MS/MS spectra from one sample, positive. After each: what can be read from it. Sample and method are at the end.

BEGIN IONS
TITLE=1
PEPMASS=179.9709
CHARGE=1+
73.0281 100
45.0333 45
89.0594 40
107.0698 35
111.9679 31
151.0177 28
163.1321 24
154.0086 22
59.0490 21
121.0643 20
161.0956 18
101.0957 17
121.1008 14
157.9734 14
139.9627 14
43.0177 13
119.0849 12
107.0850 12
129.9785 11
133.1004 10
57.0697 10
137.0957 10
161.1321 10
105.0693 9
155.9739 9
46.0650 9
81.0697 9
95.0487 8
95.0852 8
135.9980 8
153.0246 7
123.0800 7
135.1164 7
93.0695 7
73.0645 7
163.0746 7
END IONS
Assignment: Low-mass fragments fit 43.0177 C2H3O+. Eluted at 1855 s.

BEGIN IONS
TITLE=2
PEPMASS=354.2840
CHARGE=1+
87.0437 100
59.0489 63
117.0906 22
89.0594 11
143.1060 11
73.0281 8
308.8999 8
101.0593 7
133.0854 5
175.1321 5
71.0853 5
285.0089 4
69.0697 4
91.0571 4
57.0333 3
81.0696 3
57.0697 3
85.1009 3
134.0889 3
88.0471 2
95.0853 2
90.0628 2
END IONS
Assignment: Likely formula C17H36O6 ([M+NH4]+, ion C17H40NO6+). Class: Organooxygen compounds. Eluted at 1855 s.
Structure candidates for C17H36O6 [M+NH4]+, most likely first: 0.10 CCOCC(C)OCC(C)OCC(C)OCC(C)OCC(C)O; 0.04 CCOC(C)COC(C)COC(C)COC(C)COC(C)CO; 0.86 none of these
Annotated peaks: 59.0489: C3H7O+; 69.0697: C5H9+; 71.0853: C5H11+; 73.0281: C3H5O2+; 87.0437: C4H7O2+; 89.0594: C4H9O2+; 101.0593: C5H9O2+; 117.0906: C6H13O2+; 133.0854: C6H13O3+; 143.1060: C8H15O2+; 175.1321: C9H19O3+

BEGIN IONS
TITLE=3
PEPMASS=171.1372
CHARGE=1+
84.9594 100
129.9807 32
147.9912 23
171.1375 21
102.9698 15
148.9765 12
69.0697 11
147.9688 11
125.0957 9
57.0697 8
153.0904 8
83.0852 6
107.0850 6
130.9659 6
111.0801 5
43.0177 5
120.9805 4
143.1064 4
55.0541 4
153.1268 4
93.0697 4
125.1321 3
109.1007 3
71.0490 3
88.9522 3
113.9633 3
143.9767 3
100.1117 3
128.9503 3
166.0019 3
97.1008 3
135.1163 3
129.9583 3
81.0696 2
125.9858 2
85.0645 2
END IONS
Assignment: Likely formula C10H18O2 ([M+H]+, ion C10H19O2+). Much of the strong signal is not assigned to this ion. Eluted at 1857 s.

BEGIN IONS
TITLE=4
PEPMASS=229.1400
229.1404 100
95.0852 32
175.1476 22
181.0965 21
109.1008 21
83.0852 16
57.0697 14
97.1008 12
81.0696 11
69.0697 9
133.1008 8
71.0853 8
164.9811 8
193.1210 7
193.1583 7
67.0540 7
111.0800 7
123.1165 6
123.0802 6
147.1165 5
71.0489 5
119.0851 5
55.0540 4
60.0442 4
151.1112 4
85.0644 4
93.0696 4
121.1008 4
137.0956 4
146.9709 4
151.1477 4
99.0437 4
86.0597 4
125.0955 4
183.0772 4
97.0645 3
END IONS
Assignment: Best ion formula, uncertain: C10H22NaO4+. This spectrum alone may not be enough to confirm it. Eluted at 1860 s.
Annotated peaks: 55.0540: C4H7+; 57.0697: C4H9+; 67.0540: C5H7+; 69.0697: C5H9+; 71.0489: C4H7O+; 71.0853: C5H11+; 81.0696: C6H9+; 83.0852: C6H11+; 85.0644: C5H9O+; 93.0696: C7H9+; 95.0852: C7H11+; 97.0645: C6H9O+; 97.1008: C7H13+; 99.0437: C5H7O2+; 109.1008: C8H13+; 111.0800: C7H11O+; 119.0851: C9H11+; 121.1008: C9H13+; 123.0802: C8H11O+; 123.1165: C9H15+; 125.0955: C8H13O+; 133.1008: C10H13+ (loss of H9NaO4); 137.0956: C9H13O+ (loss of CH9NaO3); 151.1112: C10H15O+ (loss of H7NaO3); 229.1404: precursor

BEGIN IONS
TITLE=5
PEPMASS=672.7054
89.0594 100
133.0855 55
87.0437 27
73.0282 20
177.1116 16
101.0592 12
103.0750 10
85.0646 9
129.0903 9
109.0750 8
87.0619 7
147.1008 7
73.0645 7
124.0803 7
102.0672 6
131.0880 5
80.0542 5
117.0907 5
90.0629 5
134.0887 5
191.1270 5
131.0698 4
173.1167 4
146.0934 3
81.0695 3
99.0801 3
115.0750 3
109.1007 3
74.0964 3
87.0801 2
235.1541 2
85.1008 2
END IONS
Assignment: Low-mass fragments fit 147.1008 C7H15O3+, 133.0855 C6H13O3+, 129.0903 C7H13O2+, 103.0750 C5H11O2+, 101.0592 C5H9O2+, 89.0594 C4H9O2+, 87.0437 C4H7O2+, 85.0646 C5H9O+, 73.0645 C4H9O+, 73.0282 C3H5O2+. Possible markers: 133.0855 (polyethylene glycol unit), 89.0594 (polyethylene glycol unit). Eluted at 1861 s.

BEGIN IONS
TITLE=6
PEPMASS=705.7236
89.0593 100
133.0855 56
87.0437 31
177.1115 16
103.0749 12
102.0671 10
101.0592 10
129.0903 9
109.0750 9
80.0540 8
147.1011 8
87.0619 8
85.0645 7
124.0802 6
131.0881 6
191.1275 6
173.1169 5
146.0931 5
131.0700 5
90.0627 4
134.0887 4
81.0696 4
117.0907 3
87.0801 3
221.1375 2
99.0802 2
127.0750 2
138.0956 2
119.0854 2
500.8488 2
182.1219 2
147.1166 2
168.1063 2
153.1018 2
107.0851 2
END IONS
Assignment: Low-mass fragments fit 173.1169 C9H17O3+, 147.1011 C7H15O3+, 133.0855 C6H13O3+, 129.0903 C7H13O2+, 103.0749 C5H11O2+, 101.0592 C5H9O2+, 89.0593 C4H9O2+, 87.0437 C4H7O2+, 85.0645 C5H9O+. Possible markers: 133.0855 (polyethylene glycol unit), 89.0593 (polyethylene glycol unit). Eluted at 1861 s.

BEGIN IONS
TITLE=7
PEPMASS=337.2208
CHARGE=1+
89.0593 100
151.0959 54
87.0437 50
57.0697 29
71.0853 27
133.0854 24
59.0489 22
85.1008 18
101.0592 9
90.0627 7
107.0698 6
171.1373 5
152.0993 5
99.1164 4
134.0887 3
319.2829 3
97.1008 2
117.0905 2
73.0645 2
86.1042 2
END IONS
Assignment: Likely formula C16H32O7 ([M+H]+, ion C16H33O7+). Eluted at 1861 s.
Annotated peaks: 57.0697: C4H9+; 59.0489: C3H7O+; 71.0853: C5H11+; 85.1008: C6H13+; 87.0437: C4H7O2+; 89.0593: C4H9O2+; 101.0592: C5H9O2+; 107.0698: C4H11O3+; 133.0854: C6H13O3+; 151.0959: C6H15O4+; 171.1373: C10H19O2+

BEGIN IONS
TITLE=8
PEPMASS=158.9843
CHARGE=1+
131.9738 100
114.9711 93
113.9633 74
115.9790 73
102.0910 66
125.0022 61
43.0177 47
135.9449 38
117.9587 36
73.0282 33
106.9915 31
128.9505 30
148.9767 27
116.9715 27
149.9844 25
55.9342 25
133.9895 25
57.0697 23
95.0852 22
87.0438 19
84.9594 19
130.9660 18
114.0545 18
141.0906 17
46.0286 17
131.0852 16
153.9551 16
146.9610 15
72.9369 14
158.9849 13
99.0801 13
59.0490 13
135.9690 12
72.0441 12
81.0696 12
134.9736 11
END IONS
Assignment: Probably not a sample metabolite as such: iron adduct ion, FeC3H7N2O2+. Eluted at 1862 s.

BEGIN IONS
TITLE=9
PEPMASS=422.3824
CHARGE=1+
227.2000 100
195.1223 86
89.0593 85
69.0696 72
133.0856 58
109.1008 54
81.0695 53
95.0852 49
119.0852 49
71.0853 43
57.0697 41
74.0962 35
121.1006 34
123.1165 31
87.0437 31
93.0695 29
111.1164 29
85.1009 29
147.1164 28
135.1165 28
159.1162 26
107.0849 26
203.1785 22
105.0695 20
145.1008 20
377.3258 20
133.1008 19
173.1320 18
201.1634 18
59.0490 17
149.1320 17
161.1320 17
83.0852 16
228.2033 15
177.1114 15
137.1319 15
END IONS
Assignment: Best ion formula, uncertain: C23H52NO5+. This spectrum alone may not be enough to confirm it. Eluted at 1863 s.
Annotated peaks: 57.0697: C4H9+; 59.0490: C3H7O+; 69.0696: C5H9+; 71.0853: C5H11+; 81.0695: C6H9+; 83.0852: C6H11+; 85.1009: C6H13+; 87.0437: C4H7O2+; 93.0695: C7H9+; 95.0852: C7H11+; 105.0695: C8H9+; 107.0849: C8H11+; 109.1008: C8H13+; 111.1164: C8H15+; 119.0852: C9H11+; 121.1006: C9H13+; 123.1165: C9H15+; 133.1008: C10H13+; 135.1165: C10H15+; 137.1319: C10H17+; 145.1008: C11H13+; 147.1164: C11H15+; 149.1320: C11H17+; 159.1162: C12H15+; 161.1320: C12H17+; 173.1320: C13H17+; 195.1223: C8H19O5+; 201.1634: C15H21+; 203.1785: C15H23+; 227.2000: C14H27O2+; 377.3258: C21H45O5+ (loss of C2H7N)

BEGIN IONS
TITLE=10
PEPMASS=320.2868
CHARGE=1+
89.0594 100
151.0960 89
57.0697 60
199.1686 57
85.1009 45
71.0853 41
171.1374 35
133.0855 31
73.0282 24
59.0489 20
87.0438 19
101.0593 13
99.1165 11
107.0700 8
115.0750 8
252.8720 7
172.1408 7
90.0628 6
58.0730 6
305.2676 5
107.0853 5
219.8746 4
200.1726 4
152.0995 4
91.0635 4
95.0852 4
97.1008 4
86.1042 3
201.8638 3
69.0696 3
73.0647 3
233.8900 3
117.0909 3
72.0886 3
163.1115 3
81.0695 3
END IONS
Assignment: Tentatively Triethylene Glycol Monododecyl Ether, CCCCCCCCCCCCOCCOCCOCCO or a related isomer (C18H38O4, [M+H]+). Class: Organooxygen compounds. The selected precursor is its M+1 isotope peak. Eluted at 1867 s.

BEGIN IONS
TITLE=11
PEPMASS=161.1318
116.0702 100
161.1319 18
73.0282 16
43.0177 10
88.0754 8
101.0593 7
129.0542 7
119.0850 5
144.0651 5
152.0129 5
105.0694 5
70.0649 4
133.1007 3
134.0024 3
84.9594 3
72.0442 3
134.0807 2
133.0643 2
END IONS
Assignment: Ion formula C12H17+; adduct and structure open. Possibly formed in the source. Much of the strong signal is not assigned to this ion. Eluted at 1868 s.

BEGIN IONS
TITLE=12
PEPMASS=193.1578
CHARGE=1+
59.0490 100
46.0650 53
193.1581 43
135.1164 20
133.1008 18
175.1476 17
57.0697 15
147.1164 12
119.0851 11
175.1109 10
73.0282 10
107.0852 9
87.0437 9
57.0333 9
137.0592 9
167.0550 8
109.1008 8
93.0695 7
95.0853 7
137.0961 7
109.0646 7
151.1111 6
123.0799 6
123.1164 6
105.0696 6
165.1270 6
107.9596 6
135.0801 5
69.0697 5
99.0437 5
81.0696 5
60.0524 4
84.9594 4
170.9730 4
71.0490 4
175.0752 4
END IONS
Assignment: Likely formula C13H20O ([M+H]+, ion C13H21O+). Eluted at 1869 s.
Annotated peaks: 57.0333: C3H5O+; 57.0697: C4H9+; 59.0490: C3H7O+; 69.0697: C5H9+; 81.0696: C6H9+; 93.0695: C7H9+; 95.0853: C7H11+ (loss of C6H10O); 105.0696: C8H9+ (loss of C5H12O); 107.0852: C8H11+ (loss of C5H10O); 109.0646: C7H9O+ (loss of C6H12); 109.1008: C8H13+ (loss of C5H8O); 119.0851: C9H11+ (loss of C4H10O); 123.0799: C8H11O+ (loss of C5H10); 123.1164: C9H15+ (loss of C4H6O); 133.1008: C10H13+ (loss of C3H8O); 135.0801: C9H11O+ (loss of C4H10); 135.1164: C10H15+ (loss of C3H6O); 137.0961: C9H13O+ (loss of C4H8); 147.1164: C11H15+ (loss of C2H6O); 151.1111: C10H15O+ (loss of C3H6); 165.1270: C11H17O+ (loss of C2H4); 175.1476: C13H19+ (loss of H2O); 193.1581: precursor

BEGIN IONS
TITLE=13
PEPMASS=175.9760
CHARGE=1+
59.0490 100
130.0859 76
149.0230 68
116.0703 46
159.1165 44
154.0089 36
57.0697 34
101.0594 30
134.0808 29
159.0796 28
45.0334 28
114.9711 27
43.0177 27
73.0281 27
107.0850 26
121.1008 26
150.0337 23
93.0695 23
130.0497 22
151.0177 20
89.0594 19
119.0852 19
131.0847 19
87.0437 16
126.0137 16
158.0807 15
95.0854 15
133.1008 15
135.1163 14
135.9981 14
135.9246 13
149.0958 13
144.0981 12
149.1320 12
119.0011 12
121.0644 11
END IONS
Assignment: Low-mass fragments fit 43.0177 C2H3O+. Eluted at 1869 s.

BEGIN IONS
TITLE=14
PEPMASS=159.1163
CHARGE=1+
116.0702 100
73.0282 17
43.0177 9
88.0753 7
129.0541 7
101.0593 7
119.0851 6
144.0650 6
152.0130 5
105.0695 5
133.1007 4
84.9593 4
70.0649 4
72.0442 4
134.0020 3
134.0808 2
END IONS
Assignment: Best ion formula, uncertain: C12H15+. Possibly formed in the source. Much of the strong signal is not assigned to this ion. Eluted at 1870 s.

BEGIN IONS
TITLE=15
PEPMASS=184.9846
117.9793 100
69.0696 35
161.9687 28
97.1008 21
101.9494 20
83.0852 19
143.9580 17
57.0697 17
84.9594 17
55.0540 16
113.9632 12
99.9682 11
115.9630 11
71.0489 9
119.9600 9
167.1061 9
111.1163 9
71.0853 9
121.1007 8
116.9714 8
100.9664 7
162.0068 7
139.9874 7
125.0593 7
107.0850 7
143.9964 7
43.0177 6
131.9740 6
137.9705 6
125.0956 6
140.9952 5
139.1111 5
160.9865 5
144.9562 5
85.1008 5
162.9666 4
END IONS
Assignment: Low-mass fragments fit 43.0177 C2H3O+. Eluted at 1874 s.

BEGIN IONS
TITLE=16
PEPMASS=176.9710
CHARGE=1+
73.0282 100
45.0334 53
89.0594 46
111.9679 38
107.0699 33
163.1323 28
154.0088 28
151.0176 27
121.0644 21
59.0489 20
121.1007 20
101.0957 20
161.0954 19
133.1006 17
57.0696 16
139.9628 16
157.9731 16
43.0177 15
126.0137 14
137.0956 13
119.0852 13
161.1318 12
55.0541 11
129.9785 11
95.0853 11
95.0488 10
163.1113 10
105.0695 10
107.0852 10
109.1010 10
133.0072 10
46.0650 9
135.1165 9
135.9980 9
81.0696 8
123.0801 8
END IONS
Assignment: Unknown. Eluted at 1874 s.

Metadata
Organism: Archangium primigenium
Instrument: Orbitrap Fusion
Method: Orbitrap Fusion
Project: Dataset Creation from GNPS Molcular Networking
Tags: Archangium
